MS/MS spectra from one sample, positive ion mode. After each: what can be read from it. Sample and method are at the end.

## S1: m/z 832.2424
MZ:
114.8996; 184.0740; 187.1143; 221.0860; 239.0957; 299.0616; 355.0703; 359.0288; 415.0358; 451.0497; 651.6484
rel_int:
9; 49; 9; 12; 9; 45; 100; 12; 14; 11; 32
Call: Reads as siloxane background ion.

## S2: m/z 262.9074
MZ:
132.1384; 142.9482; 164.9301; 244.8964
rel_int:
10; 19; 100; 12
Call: Reads as inorganic or metal-containing ion.

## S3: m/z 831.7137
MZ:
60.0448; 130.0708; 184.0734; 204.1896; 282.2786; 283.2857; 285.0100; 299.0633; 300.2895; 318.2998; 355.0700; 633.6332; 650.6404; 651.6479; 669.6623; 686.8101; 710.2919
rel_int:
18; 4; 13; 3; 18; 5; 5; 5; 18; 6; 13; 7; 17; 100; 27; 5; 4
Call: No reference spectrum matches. No formula scored well. Precursor loses C6H10O5 to 669.6623, C6H12O6 to 651.6479. Fragments with one fitting formula: 60.0448 C2H6NO+.

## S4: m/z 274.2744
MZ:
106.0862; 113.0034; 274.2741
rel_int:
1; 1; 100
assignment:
C4H12NO2+; -; C16H36NO2+ (precursor)
Call: Tentative composition C16H36NO2+. This scan alone may not settle the call.
Candidates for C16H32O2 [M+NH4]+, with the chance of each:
- Palmitic acid, CCCCCCCCCCCCCCCC(=O)O, p=0.30
- Ethyl myristate, CCCCCCCCCCCCCC(=O)OCC, p=0.06
- Octyl octanoate, CCCCCCCCOC(=O)CCCCCCC, p=0.03
- not listed, p=0.61

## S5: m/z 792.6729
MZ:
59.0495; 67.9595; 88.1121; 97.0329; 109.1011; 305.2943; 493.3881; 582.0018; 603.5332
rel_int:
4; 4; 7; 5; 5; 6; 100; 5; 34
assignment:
C3H7O+; -; -; -; C8H13+; -; C30H53O5+; -; C39H71O4+
Call: C48H90NO7+; most likely C48H86O7 as [M+NH4]+. No structure assigned. Likely class: Glycerolipids.

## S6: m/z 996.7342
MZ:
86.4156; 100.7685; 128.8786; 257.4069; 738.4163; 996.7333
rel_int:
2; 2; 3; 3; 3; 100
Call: Ion formula C54H103NNaO13+; adduct and structure open. This ion alone may not settle the call.

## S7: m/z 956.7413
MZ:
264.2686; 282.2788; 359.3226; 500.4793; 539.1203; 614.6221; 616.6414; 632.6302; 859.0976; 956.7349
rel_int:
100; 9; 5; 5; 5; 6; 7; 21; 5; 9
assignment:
C18H34N+; C18H36NO+; -; -; -; C42H80NO+; C42H82NO+; -; -; C54H102NO12+ (precursor)
Call: Tentatively the lipid Hex2Cer 42:1;O2 (C54H103NO13, [M+H-H2O]+).

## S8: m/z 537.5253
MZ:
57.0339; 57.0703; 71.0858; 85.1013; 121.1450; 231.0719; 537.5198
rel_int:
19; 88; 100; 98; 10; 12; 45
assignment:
C3H5O+; C4H9+; C5H11+; C6H13+; -; -; C35H69O3+ (precursor)
Call: Tentative composition C35H69O3+.

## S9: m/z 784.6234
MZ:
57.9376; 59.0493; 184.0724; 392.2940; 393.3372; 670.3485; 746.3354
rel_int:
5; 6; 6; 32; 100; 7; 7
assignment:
-; C3H7O+; -; -; C25H45O3+; -; -
Call: Tentative composition C45H87NO7P+. Likely class: Glycerophospholipids.

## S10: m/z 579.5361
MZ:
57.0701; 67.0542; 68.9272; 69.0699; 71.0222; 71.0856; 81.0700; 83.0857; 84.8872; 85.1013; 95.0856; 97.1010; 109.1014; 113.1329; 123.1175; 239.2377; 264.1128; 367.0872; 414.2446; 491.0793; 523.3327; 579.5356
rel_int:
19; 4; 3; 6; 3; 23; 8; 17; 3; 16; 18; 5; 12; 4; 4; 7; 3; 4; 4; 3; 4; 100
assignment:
C4H9+; C5H7+; -; C5H9+; -; C5H11+; C6H9+; C6H11+; -; C6H13+; C7H11+; C7H13+; C8H13+; C8H17+; C9H15+; C16H31O+; -; -; -; -; -; C37H71O4+ (precursor)
Call: C37H71O4+; most likely C37H72O5 as [M+H-H2O]+. No structure assigned. Likely class: Glycerolipids.

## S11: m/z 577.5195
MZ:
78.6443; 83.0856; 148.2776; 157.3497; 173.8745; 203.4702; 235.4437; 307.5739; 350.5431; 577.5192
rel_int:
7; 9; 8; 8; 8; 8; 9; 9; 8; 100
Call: Ion formula C37H69O4+; adduct and structure open. This scan alone may not settle the call.

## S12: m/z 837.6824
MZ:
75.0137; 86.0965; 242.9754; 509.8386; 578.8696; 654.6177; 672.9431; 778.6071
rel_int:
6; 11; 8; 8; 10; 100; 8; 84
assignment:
-; C5H12N+; -; -; -; -; -; C44H86NNaO6P+
Call: C47H95N2NaO6P+; most likely C47H95N2O6P as [M+Na]+. No structure assigned.

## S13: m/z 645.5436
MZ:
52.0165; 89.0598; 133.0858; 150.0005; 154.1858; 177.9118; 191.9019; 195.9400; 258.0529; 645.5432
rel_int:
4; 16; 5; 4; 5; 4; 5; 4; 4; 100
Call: Ion formula C39H74NaO5+; adduct and structure open. This ion alone may not settle the call.

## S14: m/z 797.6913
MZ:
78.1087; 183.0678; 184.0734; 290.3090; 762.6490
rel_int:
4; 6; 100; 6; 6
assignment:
-; -; C5H15NO4P+; -; -
Call: Likely the lipid SM 42:1;O2 (C47H95N2O6P, [M+H-H2O]+).

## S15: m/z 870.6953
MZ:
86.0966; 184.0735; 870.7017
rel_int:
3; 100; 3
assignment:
-; C5H15NO4P+; C50H97NO8P+ (precursor)
Call: C50H97NO8P+; most likely C50H96NO8P as [M+H]+. No structure assigned. Likely class: Glycerophospholipids.

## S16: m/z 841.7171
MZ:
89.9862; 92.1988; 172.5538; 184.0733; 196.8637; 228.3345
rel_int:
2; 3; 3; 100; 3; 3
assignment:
-; -; -; C5H15NO4P+; -; -
Call: Tentatively the lipid SM 44:2;O2 (C49H97N2O6P, [M+H]+).

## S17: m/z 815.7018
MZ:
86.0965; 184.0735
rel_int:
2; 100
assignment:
-; C5H15NO4P+
Call: C47H96N2O6P+; most likely C47H95N2O6P as [M+H]+. No structure assigned.

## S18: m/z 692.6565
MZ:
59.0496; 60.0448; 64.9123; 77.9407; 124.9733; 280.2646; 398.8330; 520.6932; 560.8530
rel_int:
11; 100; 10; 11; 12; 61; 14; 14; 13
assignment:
C3H7O+; C2H6NO+; -; -; -; C18H34NO+; -; -; -
Call: Tentative composition C44H86NO4+.

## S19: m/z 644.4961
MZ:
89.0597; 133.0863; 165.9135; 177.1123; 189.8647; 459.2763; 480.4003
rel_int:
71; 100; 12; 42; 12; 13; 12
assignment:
C4H9O2+; C6H13O3+; -; C8H17O4+; -; -; -
Call: C32H70NO11+; most likely C32H66O11 as [M+NH4]+. No structure assigned. Likely class: Organooxygen compounds.
Candidates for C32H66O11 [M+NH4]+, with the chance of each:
- CCCCCCCCCCCCOCCOCCOCCOCCOCCOCCOCCOCCOCCOCCO, p=0.37
- CC(C)CC(C)CC(CC(C)C)OCCOCCOCCOCCOCCOCCOCCOCCOCCOCCO, p=0.06
- CCCCCCCCCCC(C)OCCOCCOCCOCCOCCOCCOCCOCCOCCOCCO (in silico), p=0.04
- not listed, p=0.53

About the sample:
Species: Homo sapiens
MS platform: Thermo Q Exactive Orbitrap
Sample metadata: material: LNCaP AI cells; strain: LNCaP AI; extract: butanol-methanol (1:1); method: positive polarity, reversed-phase C18; chromatography: Reversed phase; Acquity CSH C18 (100 x 2.1mm, 1.7um)
Project: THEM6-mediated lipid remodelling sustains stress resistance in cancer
